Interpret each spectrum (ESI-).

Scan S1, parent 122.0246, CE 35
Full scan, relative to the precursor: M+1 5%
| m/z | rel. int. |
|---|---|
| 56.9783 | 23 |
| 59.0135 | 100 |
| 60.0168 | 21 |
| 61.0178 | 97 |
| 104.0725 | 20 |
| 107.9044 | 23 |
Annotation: Composition C6H4NO2-; not identified further. This scan alone may not settle the call. Observed at 14.0 min.

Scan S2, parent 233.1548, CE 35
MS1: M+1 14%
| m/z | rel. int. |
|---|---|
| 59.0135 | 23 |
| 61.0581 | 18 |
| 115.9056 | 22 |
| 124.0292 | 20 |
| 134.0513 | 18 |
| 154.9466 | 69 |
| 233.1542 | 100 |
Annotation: Best ion formula, uncertain: C15H21O2-. This scan alone may not settle the call. Some main peaks are unassigned, so the spectrum may be mixed. Observed at 14.1 min.

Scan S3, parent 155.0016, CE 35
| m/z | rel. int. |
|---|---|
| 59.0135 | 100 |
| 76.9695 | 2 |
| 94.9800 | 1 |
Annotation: Best ion formula, uncertain: C3H7O5S-. This spectrum alone may not be enough to confirm it. Observed at 14.0 min.
Peaks:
  59.0135: C2H3O2- loss of CH4O3S
Possible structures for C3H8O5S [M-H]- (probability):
  LLQ, O=S(=O)(O)CC(O)CO: 0.39
  something else: 0.61

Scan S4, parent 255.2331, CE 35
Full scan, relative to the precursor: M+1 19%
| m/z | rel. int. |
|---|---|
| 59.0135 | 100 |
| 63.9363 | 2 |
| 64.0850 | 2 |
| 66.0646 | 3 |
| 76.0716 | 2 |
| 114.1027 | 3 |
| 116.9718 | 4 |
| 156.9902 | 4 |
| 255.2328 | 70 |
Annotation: Ion C16H31O2-, likely [M-H]- of C16H32O2; structure open. Observed at 14.1 min.
Peaks:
  59.0135: C2H3O2-
  255.2328: C16H31O2- precursor
Possible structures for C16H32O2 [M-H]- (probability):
  Palmitic acid, CCCCCCCCCCCCCCCC(=O)O: 0.35
  Tetradecyl acetate, CCCCCCCCCCCCCCOC(C)=O: 0.11
  something else: 0.54

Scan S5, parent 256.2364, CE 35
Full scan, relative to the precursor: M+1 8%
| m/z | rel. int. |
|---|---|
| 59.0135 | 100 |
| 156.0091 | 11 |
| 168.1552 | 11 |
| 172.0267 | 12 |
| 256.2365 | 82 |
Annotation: Ion C16H31O2-, likely [M-H]- of C16H32O2; structure open. The selected precursor is its M+1 isotope peak. Observed at 14.1 min.

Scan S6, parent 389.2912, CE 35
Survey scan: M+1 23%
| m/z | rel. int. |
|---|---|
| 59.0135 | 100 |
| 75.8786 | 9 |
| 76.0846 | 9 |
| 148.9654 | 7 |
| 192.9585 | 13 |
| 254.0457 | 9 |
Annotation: Best ion formula, uncertain: C21H41O6-. Observed at 14.0 min.
Peaks:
  59.0135: C2H3O2-

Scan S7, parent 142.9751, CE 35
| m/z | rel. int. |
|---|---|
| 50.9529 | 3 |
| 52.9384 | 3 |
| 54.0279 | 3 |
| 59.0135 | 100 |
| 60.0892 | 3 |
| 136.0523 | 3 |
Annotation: Best ion formula, uncertain: C2H4ClO5-. This ion alone may not settle the call. The spectrum may be mixed. Observed at 14.0 min.

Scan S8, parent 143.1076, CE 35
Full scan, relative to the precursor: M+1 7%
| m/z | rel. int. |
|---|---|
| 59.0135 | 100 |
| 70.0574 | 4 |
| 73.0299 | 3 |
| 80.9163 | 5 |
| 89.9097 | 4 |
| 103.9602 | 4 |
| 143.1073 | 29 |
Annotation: Ion C8H15O2-, likely [M-H]- of C8H16O2; structure open. Observed at 14.1 min.
Peaks:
  59.0135: C2H3O2- loss of C6H12
  143.1073: C8H15O2- precursor
Possible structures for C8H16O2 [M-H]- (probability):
  Hexyl acetate, CCCCCCOC(C)=O: 0.14
  octanoate, CCCCCCCC(=O)O: 0.10
  something else: 0.76

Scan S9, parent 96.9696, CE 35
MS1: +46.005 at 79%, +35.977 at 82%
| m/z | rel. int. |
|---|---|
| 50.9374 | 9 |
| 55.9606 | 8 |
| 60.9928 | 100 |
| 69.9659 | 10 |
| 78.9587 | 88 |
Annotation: Reads as inorganic or metal-containing ion. Observed at 14.0 min.

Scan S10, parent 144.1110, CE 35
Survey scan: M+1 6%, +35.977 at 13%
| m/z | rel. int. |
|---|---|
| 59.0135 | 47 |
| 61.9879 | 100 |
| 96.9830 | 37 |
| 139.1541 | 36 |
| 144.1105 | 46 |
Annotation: Best ion formula, uncertain: C8H15O2-. The selected precursor is its M+1 isotope peak. Observed at 14.0 min.

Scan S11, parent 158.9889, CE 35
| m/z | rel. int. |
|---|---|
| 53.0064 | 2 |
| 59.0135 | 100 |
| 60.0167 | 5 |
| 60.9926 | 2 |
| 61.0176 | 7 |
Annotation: Tentative formulas, best first: C3H8ClO3S- (65% of fragment height). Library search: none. Observed at 14.0 min.

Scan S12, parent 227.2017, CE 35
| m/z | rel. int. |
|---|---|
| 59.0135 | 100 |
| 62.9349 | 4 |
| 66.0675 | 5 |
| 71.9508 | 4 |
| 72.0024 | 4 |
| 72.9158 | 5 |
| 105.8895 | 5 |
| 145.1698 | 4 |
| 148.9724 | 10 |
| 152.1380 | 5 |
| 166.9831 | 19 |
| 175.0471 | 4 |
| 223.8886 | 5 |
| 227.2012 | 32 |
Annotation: Ion C14H27O2-, likely [M-H]- of C14H28O2; structure open. This scan alone may not settle the call. The spectrum may be mixed. Observed at 14.0 min.
Peaks:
  59.0135: C2H3O2-
  227.2012: C14H27O2- precursor
Possible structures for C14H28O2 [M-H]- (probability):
  Dodecyl acetate, CCCCCCCCCCCCOC(C)=O: 0.22
  something else: 0.78

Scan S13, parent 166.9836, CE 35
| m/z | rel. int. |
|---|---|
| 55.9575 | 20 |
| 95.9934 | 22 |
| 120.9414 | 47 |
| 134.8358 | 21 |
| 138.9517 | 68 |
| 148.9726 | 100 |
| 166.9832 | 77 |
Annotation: Reads as inorganic or metal-containing ion. This scan alone may not settle the call. Observed at 14.0 min.

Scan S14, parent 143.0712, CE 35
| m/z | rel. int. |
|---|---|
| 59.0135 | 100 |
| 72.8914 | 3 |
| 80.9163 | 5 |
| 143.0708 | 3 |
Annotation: Ion C7H11O3-, likely [M-H]- of C7H12O3; structure open. The spectrum may be mixed. Observed at 14.0 min.
Peaks:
  59.0135: C2H3O2- loss of C5H8O
  143.0708: C7H11O3- precursor

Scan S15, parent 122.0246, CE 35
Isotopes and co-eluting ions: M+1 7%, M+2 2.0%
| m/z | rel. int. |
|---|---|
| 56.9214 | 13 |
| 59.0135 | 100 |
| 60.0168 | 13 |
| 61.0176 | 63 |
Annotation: Composition C6H4NO2-; not identified further. This scan alone may not settle the call. Observed at 14.0 min.

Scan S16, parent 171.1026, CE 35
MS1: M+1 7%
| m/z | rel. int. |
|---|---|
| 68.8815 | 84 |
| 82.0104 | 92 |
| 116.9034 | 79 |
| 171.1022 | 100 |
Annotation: Best ion formula, uncertain: C9H15O3-. This scan alone may not settle the call. Some main peaks are unassigned, so the spectrum may be mixed. Observed at 14.0 min.

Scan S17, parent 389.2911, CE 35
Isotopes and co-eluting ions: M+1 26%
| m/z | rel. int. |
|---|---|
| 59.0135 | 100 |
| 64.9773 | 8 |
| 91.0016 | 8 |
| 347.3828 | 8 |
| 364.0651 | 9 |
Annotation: Best ion formula, uncertain: C21H41O6-. Observed at 14.1 min.
Peaks:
  59.0135: C2H3O2-

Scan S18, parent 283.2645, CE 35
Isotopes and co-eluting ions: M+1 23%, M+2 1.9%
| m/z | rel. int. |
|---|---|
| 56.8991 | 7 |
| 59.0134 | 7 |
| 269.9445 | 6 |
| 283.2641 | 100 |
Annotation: Best ion formula, uncertain: C18H35O2-. Observed at 14.0 min.

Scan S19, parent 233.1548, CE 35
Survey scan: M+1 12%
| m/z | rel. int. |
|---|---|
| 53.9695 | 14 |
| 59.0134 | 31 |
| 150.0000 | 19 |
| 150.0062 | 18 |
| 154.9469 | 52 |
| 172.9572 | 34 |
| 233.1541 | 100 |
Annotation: Best ion formula, uncertain: C15H21O2-. This scan alone may not settle the call. Some main peaks are unassigned, so the spectrum may be mixed. Observed at 14.0 min.

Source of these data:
Organism: Vibrio cholerae
Acquired on: Thermo Fusion Orbitrap
Material: bacterial cells
Strain: N16961 background
Method: hilic neg
This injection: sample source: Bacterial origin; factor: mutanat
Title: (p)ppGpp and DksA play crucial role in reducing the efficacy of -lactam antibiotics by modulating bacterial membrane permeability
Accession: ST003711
